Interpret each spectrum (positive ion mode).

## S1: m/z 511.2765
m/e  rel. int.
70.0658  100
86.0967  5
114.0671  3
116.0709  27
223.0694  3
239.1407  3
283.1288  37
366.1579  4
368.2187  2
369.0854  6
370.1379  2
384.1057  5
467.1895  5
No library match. No confident formula. Small ions: 116.0709 C5H10NO2+, 70.0658 C4H8N+. Commonly read as 70.0658 (proline immonium), though other structures fit. Retention 10.7 min.

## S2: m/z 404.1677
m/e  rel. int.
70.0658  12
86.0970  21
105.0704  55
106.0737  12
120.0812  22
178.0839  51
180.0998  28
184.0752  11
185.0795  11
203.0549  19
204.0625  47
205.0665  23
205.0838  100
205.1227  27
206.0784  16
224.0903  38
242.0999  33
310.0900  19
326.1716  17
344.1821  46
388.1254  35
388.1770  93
Tentative composition C19H27NNaO7+. This ion alone may not settle the call. Retention 10.7 min.
Peak formulas, by exact mass: 70.0658 C4H8N+ | 86.0970 C5H12N+ | 105.0704 C8H9+ | 120.0812 C8H10N+ | 178.0839 C8H13NNaO2+ | 180.0998 C8H15NNaO2+ | 184.0752 C12H10NO+ | 185.0795 C7H14NaO4+ | 203.0549 C8H11O6+ | 205.0838 C10H14NaO3+ loss of C9H13NO4 | 205.1227 C13H17O2+ loss of C6H10NNaO5 | 206.0784 C9H13NNaO3+ loss of C10H14O4 | 224.0903 C9H15NNaO4+ loss of C10H12O3 | 242.0999 C9H17NNaO5+ loss of C10H10O2 | 310.0900 C12H17NNaO7+ loss of C7H10

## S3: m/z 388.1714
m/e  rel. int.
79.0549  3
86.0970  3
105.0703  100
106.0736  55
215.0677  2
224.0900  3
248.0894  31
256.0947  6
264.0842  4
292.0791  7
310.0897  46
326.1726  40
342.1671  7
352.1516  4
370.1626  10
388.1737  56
C19H27NNaO6+; most likely C19H27NO6 as [M+Na]+. No structure assigned. This scan alone may not settle the call. Retention 10.7 min.
Chance of each structure for C19H27NO6 [M+Na]+: 0.32 Harzianic acid, CCCC=CC=CC(O)=C1C(=O)C(CC(O)(C(=O)O)C(C)C)N(C)C1=O | 0.68 other
Peak formulas, by exact mass: 105.0703 C8H9+ | 248.0894 C11H15NNaO4+ loss of C8H12O2 | 256.0947 C13H15NNaO3+ loss of C6H12O3 | 264.0842 C11H15NNaO5+ loss of C8H12O | 292.0791 C12H15NNaO6+ loss of C7H12 | 326.1726 C18H25NNaO3+ loss of CH2O3 | 342.1671 C18H25NNaO4+ loss of CH2O2 | 370.1626 C19H25NNaO5+ loss of H2O | 388.1737 C19H27NNaO6+ precursor

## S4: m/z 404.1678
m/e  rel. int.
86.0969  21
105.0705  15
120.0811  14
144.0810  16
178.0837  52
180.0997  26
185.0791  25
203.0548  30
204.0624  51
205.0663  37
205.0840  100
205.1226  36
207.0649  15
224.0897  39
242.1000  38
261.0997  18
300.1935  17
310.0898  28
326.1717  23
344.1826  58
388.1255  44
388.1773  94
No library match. No confident formula. Small ions: 144.0810 C10H10N+, 120.0811 C8H10N+, 105.0705 C8H9+, 86.0969 C5H12N+. Retention 10.7 min.

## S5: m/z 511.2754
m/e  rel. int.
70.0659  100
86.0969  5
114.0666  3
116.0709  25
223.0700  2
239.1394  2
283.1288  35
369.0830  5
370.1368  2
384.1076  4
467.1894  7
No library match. No confident formula. Small ions: 116.0709 C5H10NO2+, 70.0659 C4H8N+. Commonly read as 70.0659 (proline immonium), though other structures fit. Retention 10.7 min.

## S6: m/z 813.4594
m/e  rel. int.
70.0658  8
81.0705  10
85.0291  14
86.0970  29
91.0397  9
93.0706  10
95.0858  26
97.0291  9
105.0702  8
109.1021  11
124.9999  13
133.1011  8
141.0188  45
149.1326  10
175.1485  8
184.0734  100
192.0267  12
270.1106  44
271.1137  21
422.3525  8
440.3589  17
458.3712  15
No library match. No confident formula. Small ions: 149.1326 C11H17+, 141.0188 C6H5O4+, 133.1011 C10H13+, 105.0702 C8H9+, 97.0291 C5H5O2+, 95.0858 C7H11+, 93.0706 C7H9+, 91.0397 C3H7O3+, 86.0970 C5H12N+, 85.0291 C4H5O2+, 81.0705 C6H9+, 70.0658 C4H8N+. Retention 10.8 min.

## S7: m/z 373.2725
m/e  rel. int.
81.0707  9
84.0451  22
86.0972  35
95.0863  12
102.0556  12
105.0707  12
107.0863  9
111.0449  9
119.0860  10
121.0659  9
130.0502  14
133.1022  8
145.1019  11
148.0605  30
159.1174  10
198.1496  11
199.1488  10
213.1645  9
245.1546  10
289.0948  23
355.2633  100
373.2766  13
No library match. No confident formula. Losses from the precursor: H2O to 355.2633. Small ions: 159.1174 C12H15+, 145.1019 C11H13+, 130.0502 C5H8NO3+, 119.0860 C9H11+, 111.0449 C6H7O2+, 107.0863 C8H11+, 105.0707 C8H9+, 102.0556 C4H8NO2+, 95.0863 C7H11+, 86.0972 C5H12N+, 84.0451 C4H6NO+. Commonly read as 86.0972 (leucine or isoleucine immonium), 84.0451 (glutamate or glutamine fragment), though other structures fit. Retention 10.8 min.

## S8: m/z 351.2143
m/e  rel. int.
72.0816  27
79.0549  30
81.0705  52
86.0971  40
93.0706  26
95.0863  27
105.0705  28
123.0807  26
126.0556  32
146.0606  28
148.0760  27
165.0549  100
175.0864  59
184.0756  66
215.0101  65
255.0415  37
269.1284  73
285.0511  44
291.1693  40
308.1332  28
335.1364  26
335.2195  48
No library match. No confident formula. Small ions: 126.0556 C6H8NO2+, 123.0807 C8H11O+, 105.0705 C8H9+, 95.0863 C7H11+, 93.0706 C7H9+, 86.0971 C5H12N+, 81.0705 C6H9+, 79.0549 C6H7+. Retention 10.8 min.

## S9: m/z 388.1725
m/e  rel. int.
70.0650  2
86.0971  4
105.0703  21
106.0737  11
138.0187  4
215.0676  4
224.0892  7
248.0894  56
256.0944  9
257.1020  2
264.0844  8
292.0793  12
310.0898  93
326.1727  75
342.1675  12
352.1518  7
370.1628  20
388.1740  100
C19H27NNaO6+; most likely C19H27NO6 as [M+Na]+. No structure assigned. Retention 10.8 min.
Chance of each structure for C19H27NO6 [M+Na]+: 0.44 Harzianic acid, CCCC=CC=CC(O)=C1C(=O)C(CC(O)(C(=O)O)C(C)C)N(C)C1=O | 0.03 CCCC=CC=CC(O)=C1C(=O)NC(CC(O)(C(=O)O)C(C)CC)C1=O (in silico) | 0.53 other
Peak formulas, by exact mass: 86.0971 C5H12N+ | 105.0703 C8H9+ | 215.0676 C11H12NaO3+ loss of C8H15NO3 | 224.0892 C9H15NNaO4+ loss of C10H12O2 | 248.0894 C11H15NNaO4+ loss of C8H12O2 | 256.0944 C13H15NNaO3+ loss of C6H12O3 | 264.0844 C11H15NNaO5+ loss of C8H12O | 292.0793 C12H15NNaO6+ loss of C7H12 | 326.1727 C18H25NNaO3+ loss of CH2O3 | 342.1675 C18H25NNaO4+ loss of CH2O2 | 370.1628 C19H25NNaO5+ loss of H2O | 388.1740 C19H27NNaO6+ precursor

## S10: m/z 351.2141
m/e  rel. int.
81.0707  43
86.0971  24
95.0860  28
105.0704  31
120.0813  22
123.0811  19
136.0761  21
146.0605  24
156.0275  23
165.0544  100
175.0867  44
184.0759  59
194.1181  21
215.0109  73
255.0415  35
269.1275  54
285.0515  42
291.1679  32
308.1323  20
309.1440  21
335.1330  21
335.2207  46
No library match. No confident formula. Small ions: 136.0761 C8H10NO+, 123.0811 C8H11O+, 120.0813 C8H10N+, 105.0704 C8H9+, 95.0860 C7H11+, 86.0971 C5H12N+. Commonly read as 136.0761 (tyrosine immonium), 120.0813 (phenylalanine immonium), though other structures fit. Retention 10.8 min.

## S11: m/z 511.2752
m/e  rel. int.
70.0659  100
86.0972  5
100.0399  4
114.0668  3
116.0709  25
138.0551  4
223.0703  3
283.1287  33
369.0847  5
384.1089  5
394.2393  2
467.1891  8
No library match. No confident formula. Small ions: 116.0709 C5H10NO2+, 70.0659 C4H8N+. Commonly read as 70.0659 (proline immonium), though other structures fit. Retention 10.8 min.

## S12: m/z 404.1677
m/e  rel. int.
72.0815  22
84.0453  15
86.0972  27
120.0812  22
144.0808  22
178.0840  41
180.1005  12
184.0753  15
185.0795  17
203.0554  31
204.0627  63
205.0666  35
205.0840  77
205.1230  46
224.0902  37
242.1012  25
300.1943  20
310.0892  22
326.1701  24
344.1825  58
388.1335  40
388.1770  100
C19H27NNaO7+; most likely C19H27NO7 as [M+Na]+. No structure assigned. This ion alone may not settle the call. Retention 10.9 min.
Peak formulas, by exact mass: 72.0815 C4H10N+ | 84.0453 C4H6NO+ | 86.0972 C5H12N+ | 120.0812 C8H10N+ | 144.0808 C10H10N+ | 178.0840 C8H13NNaO2+ | 180.1005 C8H15NNaO2+ | 184.0753 C12H10NO+ | 185.0795 C7H14NaO4+ | 203.0554 C8H11O6+ | 204.0627 C9H11NNaO3+ | 205.0840 C10H14NaO3+ loss of C9H13NO4 | 205.1230 C13H17O2+ loss of C6H10NNaO5 | 224.0902 C9H15NNaO4+ loss of C10H12O3 | 242.1012 C9H17NNaO5+ loss of C10H10O2 | 310.0892 C12H17NNaO7+ loss of C7H10

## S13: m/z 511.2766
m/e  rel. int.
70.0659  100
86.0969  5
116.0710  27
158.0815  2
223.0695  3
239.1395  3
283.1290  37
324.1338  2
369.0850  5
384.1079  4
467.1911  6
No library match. No confident formula. Small ions: 116.0710 C5H10NO2+, 70.0659 C4H8N+. Commonly read as 70.0659 (proline immonium), though other structures fit. Retention 10.9 min.

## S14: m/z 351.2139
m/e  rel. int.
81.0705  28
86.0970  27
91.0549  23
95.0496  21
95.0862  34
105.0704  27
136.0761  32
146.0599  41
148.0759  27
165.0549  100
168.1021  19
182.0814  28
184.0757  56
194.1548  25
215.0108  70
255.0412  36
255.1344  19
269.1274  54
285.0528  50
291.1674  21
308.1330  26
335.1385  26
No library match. No confident formula. Small ions: 136.0761 C8H10NO+, 105.0704 C8H9+, 95.0862 C7H11+, 95.0496 C6H7O+, 91.0549 C7H7+, 86.0970 C5H12N+, 81.0705 C6H9+. Commonly read as 136.0761 (tyrosine immonium), 91.0549 (benzyl or tropylium), though other structures fit. Retention 11.0 min.

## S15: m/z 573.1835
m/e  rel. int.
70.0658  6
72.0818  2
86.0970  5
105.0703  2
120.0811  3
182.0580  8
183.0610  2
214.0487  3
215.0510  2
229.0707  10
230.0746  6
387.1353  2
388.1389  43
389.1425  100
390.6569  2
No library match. No confident formula. Small ions: 86.0970 C5H12N+, 70.0658 C4H8N+. Retention 11.0 min.

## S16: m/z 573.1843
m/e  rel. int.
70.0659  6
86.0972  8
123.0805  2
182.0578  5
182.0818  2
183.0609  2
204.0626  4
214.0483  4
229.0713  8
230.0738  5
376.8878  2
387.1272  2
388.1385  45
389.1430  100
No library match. Tentative formulas, best first: C29H30N2NaO9+, score 0.32. Small ions: 86.0972 C5H12N+, 70.0659 C4H8N+. Retention 11.0 min.

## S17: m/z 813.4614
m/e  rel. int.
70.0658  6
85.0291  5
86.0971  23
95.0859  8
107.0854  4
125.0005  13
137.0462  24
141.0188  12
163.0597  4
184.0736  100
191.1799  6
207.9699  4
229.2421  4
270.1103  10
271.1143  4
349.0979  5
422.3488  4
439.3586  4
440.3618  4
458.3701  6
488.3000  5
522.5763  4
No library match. No confident formula. Small ions: 141.0188 C6H5O4+, 137.0462 C5H5N4O+, 95.0859 C7H11+, 86.0971 C5H12N+, 85.0291 C4H5O2+, 70.0658 C4H8N+. Retention 11.0 min.

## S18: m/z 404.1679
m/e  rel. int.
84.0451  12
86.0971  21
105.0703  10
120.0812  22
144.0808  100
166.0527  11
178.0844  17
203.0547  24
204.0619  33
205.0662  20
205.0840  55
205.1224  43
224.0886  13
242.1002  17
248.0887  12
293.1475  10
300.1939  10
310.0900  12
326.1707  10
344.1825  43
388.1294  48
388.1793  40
C19H27NNaO7+; most likely C19H27NO7 as [M+Na]+. No structure assigned. This ion alone may not settle the call. Retention 11.1 min.
Peak formulas, by exact mass: 84.0451 C4H6NO+ | 86.0971 C5H12N+ | 105.0703 C8H9+ | 120.0812 C8H10N+ | 144.0808 C10H10N+ | 178.0844 C8H13NNaO2+ | 203.0547 C8H11O6+ | 205.0840 C10H14NaO3+ loss of C9H13NO4 | 205.1224 C13H17O2+ loss of C6H10NNaO5 | 242.1002 C9H17NNaO5+ loss of C10H10O2 | 310.0900 C12H17NNaO7+ loss of C7H10

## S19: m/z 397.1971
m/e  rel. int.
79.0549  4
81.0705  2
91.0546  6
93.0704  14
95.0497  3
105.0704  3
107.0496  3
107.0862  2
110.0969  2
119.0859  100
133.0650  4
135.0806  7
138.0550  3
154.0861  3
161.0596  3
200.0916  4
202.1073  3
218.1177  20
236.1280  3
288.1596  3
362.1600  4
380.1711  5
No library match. Tentative formulas, best first: C19H29N2O7+, score 0.89. If C19H29N2O7+: main product ions: 380.1711 C19H26NO7+, 362.1600 C19H24NO6+, 218.1177 C13H16NO2+, 200.0916 C9H14NO4+, 135.0806 C9H11O+, 119.0859 C9H11+, 93.0704 C7H9+, 91.0546 C7H7+. Retention 11.2 min.

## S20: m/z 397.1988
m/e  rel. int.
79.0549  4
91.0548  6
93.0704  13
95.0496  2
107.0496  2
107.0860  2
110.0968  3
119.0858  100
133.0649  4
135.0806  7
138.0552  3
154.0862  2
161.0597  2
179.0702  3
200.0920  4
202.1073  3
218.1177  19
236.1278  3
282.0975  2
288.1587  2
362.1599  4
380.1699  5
Tentative composition C22H30NaO5+. This ion alone may not settle the call. Retention 11.2 min.
Peak formulas, by exact mass: 91.0548 C7H7+ | 93.0704 C7H9+ | 119.0858 C9H11+ | 135.0806 C9H11O+

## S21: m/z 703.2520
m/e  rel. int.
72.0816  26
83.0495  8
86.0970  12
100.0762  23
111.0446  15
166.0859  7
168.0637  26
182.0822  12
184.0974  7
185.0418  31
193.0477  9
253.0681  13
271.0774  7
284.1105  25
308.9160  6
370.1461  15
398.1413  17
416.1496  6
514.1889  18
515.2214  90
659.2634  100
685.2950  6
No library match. No confident formula. Losses from the precursor: CO2 to 659.2634. Small ions: 111.0446 C6H7O2+, 100.0762 C5H10NO+, 86.0970 C5H12N+, 83.0495 C5H7O+. Retention 11.2 min.

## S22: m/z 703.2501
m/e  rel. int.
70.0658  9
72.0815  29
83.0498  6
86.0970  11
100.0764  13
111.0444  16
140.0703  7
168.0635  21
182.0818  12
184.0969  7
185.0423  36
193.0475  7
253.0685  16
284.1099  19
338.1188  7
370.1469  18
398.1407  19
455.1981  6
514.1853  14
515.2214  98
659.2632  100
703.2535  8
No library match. No confident formula. Losses from the precursor: CO2 to 659.2632. Small ions: 111.0444 C6H7O2+, 100.0764 C5H10NO+, 86.0970 C5H12N+, 83.0498 C5H7O+, 72.0815 C4H10N+, 70.0658 C4H8N+. Retention 11.3 min.

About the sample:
Instrument: Q Exactive
Study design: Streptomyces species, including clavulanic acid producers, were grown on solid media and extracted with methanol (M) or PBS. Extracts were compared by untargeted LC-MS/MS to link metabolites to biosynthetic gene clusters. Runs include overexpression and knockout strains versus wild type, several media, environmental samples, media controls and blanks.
Run details: run type: medium control; extract: PBS; medium: SY
Project: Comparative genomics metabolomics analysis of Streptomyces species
